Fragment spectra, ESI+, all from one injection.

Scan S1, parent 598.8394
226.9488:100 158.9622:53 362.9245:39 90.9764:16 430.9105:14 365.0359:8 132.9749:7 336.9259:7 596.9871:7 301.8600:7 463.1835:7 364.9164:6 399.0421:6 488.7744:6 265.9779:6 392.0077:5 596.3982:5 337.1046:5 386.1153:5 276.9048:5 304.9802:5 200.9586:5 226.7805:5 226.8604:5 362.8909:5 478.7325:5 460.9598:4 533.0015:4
Likely inorganic or metal-containing ion. Retention time: 611 s.

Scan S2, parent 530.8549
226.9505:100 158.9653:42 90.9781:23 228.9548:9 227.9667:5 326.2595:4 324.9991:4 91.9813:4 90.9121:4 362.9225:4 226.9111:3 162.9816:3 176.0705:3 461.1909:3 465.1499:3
Likely inorganic or metal-containing ion. Retention time: 623 s.

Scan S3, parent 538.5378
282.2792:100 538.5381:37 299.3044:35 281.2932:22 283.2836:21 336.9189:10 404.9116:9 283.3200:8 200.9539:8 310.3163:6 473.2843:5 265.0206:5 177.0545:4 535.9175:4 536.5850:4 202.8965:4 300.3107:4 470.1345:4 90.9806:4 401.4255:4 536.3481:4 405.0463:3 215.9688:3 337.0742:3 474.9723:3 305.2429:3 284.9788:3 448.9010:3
Tentatively N-[2-(hexadecanoylamino)ethyl]hexadecanamide, CCCCCCCCCCCCCCCC(=O)NCCNC(=O)CCCCCCCCCCCCCCC or a related isomer (C34H68N2O2, [M+H]+). Class: Fatty Acyls. The selected precursor is its M+1 isotope peak. Retention time: 626 s.

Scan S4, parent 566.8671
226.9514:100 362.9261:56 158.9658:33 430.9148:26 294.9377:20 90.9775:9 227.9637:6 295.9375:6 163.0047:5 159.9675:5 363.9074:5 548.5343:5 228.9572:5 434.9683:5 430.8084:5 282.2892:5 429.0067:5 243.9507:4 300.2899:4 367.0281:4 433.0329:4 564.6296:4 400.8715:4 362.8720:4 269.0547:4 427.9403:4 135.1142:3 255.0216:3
Likely inorganic or metal-containing ion. Retention time: 631 s.

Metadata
Sample origin: Homo sapiens
Mass spectrometer: impact
Method: C18 reverse phase, ESI positive, Maxis Impact HD
Clinical group: healthy
Time: day 6
Material: feces
Extract: ethanol-water (9:1)
Data set: Malawi Legume Study
Keywords: Stool, metabolomics
